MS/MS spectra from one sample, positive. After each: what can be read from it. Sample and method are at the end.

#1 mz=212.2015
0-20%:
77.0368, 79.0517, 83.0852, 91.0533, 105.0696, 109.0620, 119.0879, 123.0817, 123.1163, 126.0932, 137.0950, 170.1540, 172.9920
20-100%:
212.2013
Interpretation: C13H26NO+; most likely C13H25NO as [M+H]+. No structure assigned. Eluted at 263 s.

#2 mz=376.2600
0-20%:
97.0674, 111.0435, 123.0794, 125.0707 [C6H9N2O+], 126.0524, 191.1197, 208.1452, 209.1286 [C11H17N2O2+], 210.1207, 218.1302, 219.1119 [C12H15N2O2+], 274.1955, 275.1767 [C16H23N2O2+], 276.1805, 293.1884, 294.1895, 303.1889, 358.2521, 359.2512
20-100%:
292.2029, 302.1865 [C17H24N3O2+ loss of C4H10O], 376.2608 [precursor]
Interpretation: Tentatively CC(C)(C)C(=O)Nc1cc(NC(=O)C(C)(C)C)cc(NC(=O)C(C)(C)C)c1 (C21H33N3O3, [M+H]+). Class: Benzene and substituted derivatives. Eluted at 265 s.
Chance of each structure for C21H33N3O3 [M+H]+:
69% CC(C)(C)C(=O)Nc1cc(NC(=O)C(C)(C)C)cc(NC(=O)C(C)(C)C)c1
31% none of these

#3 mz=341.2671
0-20%:
81.0710 [C6H9+], 91.0555, 95.0868, 105.0700 [C8H9+], 109.0626, 111.1215, 119.0846 [C9H11+], 121.1023, 123.1166 [C9H15+], 125.0956 [C8H13O+], 135.1155 [C10H15+], 149.1311 [C11H17+], 151.1129, 151.1486 [C11H19+], 161.0948 [C11H13O+], 163.1471 [C12H19+], 177.1270 [C12H17O+], 209.0786
20-100%:
109.1017 [C8H13+], 123.0802, 137.0963 [C9H13O+], 341.2677 [precursor]
Interpretation: Best ion formula, uncertain: C20H37O4+. A better scan would help confirm this. Eluted at 334 s.

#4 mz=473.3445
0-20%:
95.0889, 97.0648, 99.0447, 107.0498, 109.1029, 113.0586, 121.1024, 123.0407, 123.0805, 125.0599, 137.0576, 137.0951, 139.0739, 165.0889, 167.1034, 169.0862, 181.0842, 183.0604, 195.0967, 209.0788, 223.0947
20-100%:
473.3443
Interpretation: Low-mass fragments fit 107.0498 C7H7O+, 99.0447 C5H7O2+. Eluted at 334 s.

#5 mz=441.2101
0-20%:
125.0989
20-100%:
83.0863 [C6H11+], 99.0447 [C5H7O2+], 109.1018 [C8H13+], 123.0414, 123.0803, 137.0550, 137.0958 [C9H13O+], 139.0751 [C8H11O2+], 165.0550 [C9H9O3+], 179.0708, 179.1051, 181.0841, 183.0615, 193.0844, 197.0759, 209.0819, 221.1163 [C13H17O3+], 223.0935 [C10H16NaO4+], 237.1107, 251.1284 [C14H19O4+], 255.1203
Interpretation: Best ion formula, uncertain: C20H34NaO9+. A better scan would help confirm this. Eluted at 338 s.

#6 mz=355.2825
0-20%:
95.0856 [C7H11+], 97.0635 [C6H9O+], 99.0436 [C5H7O2+], 107.0852 [C8H11+], 109.0624, 109.1000 [C8H13+], 111.0796 [C7H11O+], 113.0590 [C6H9O2+], 119.0858 [C9H11+], 121.1006 [C9H13+], 123.1165 [C9H15+], 125.0953 [C8H13O+], 137.0959 [C9H13O+], 137.1348, 159.1169 [C12H15+], 181.0824, 262.1508, 265.1422, 267.1121, 353.1599
20-100%:
123.0807, 355.2823 [precursor]
Interpretation: Best ion formula, uncertain: C21H39O4+. Eluted at 350 s.

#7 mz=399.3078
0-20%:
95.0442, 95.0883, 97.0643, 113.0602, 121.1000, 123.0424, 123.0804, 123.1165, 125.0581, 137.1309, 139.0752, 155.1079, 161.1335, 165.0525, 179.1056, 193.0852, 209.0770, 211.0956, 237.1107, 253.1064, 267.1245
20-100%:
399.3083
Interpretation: Ion formula C21H44NaO5+; adduct and structure open. This ion alone may not settle the call. Eluted at 350 s.

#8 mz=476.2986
0-20%:
95.0851 [C7H11+], 99.0432 [C5H7O2+], 119.0848 [C9H11+], 123.0808, 135.1147, 137.0621, 137.0987, 139.0752 [C8H11O2+], 181.0860, 193.0816, 197.0755, 209.0812, 255.1228, 271.1131 [C11H20NaO6+], 418.2215 [C21H33NNaO6+ loss of C4H10], 419.2261, 420.2356 [C21H35NNaO6+ loss of C4H8], 421.2457, 473.3427, 474.2826, 474.3402
20-100%:
476.3001 [precursor]
Interpretation: Best ion formula, uncertain: C25H43NNaO6+. Eluted at 352 s.

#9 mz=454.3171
0-20%:
107.0498 [C7H7O+], 109.0649 [C7H9O+], 123.0414, 123.0822, 136.0762 [C8H10NO+], 148.1129 [C10H14N+], 150.0996, 151.1111 [C10H15O+], 154.0859 [C8H12NO2+], 167.1082, 177.0918 [C11H13O2+], 177.1122, 179.0703, 248.0925 [C13H14NO4+], 251.1091
20-100%:
149.0962 [C10H13O+], 176.1071 [C11H14NO+], 178.1224 [C11H16NO+], 204.1019 [C12H14NO2+], 206.0814 [C11H12NO3+], 222.1134 [C12H16NO3+], 250.1081
Interpretation: Best ion formula, uncertain: C25H44NO6+. This ion alone may not settle the call. Eluted at 352 s.

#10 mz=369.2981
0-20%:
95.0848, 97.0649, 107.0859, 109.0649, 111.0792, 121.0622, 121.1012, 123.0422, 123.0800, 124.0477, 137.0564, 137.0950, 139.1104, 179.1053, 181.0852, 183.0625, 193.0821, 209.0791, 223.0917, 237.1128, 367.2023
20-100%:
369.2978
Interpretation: Low-mass fragments fit 121.1012 C9H13+, 107.0859 C8H11+. Eluted at 363 s.

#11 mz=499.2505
20-100%:
95.0860 [C7H11+], 97.0661, 123.0421, 123.0819, 123.1163 [C9H15+], 137.0585, 139.0743 [C8H11O2+], 165.0525 [C7H10NaO3+], 177.0911 [C11H13O2+], 179.0687, 179.1055 [C11H15O2+], 181.0820, 193.0857, 195.0983, 197.0803, 209.0777, 237.1108, 251.1291 [C14H19O4+], 253.1427 [C14H21O4+], 255.1196, 283.1116, 295.1523
Interpretation: Best ion formula, uncertain: C23H40NaO10+. Eluted at 365 s.

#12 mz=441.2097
20-100%:
109.1020 [C8H13+], 121.0609, 121.1026, 123.0417, 123.0806, 135.0794 [C9H11O+], 137.0592, 137.0968 [C9H13O+], 138.0628, 165.0514 [C7H10NaO3+], 179.0671, 181.0832, 183.0630, 193.0848, 195.0972, 197.0780, 223.0930 [C10H16NaO4+], 237.1096, 251.1240 [C12H20NaO4+], 255.1204, 311.1490 [C16H23O6+], 439.4138
Interpretation: C20H34NaO9+; most likely C20H34O9 as [M+Na]+. No structure assigned. A better scan would help confirm this. Eluted at 373 s.

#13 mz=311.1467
0-20%:
69.0695 [C5H9+], 83.0847 [C6H11+], 99.0455, 105.0719, 109.1015 [C8H13+], 111.0788 [C5H12NaO+], 119.0861 [C9H11+], 121.1013 [C9H13+], 123.0403, 135.1175 [C10H15+], 137.0576, 137.0962 [C9H13O+], 145.1021 [C11H13+], 149.0961 [C10H13O+], 164.0797, 183.0624, 237.1098, 251.0890 [C11H16NaO5+ loss of C3H8O]
20-100%:
123.0786, 181.0847, 228.2338, 229.2352
Interpretation: Best ion formula, uncertain: C14H24NaO6+. Eluted at 377 s.

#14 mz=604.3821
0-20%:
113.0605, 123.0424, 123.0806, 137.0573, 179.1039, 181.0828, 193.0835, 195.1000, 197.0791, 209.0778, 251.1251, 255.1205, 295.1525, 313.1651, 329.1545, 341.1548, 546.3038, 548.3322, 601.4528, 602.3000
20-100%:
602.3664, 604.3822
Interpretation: Tentative formulas, best first: C32H55NNaO8+ (95% of fragment height). Low-mass fragments fit 113.0605 C6H9O2+. Eluted at 379 s.

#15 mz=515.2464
0-20%:
179.1044 [C7H11N6+]
20-100%:
113.0621, 121.0627, 123.0420, 123.0803, 137.0579, 165.0504, 181.0836, 183.0622, 195.0995, 197.0789, 207.0995, 209.0780, 223.0925, 237.1111, 253.1064, 255.1205, 256.2654, 267.1196, 269.1371, 325.1660, 329.1555
Interpretation: Best ion formula, uncertain: C21H35N6O9+. This spectrum alone may not be enough to confirm it. Eluted at 385 s.

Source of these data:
Acquired on: impact HD
Method: LC-MS/MS, Bruker impact HD
Run type: blank
Title: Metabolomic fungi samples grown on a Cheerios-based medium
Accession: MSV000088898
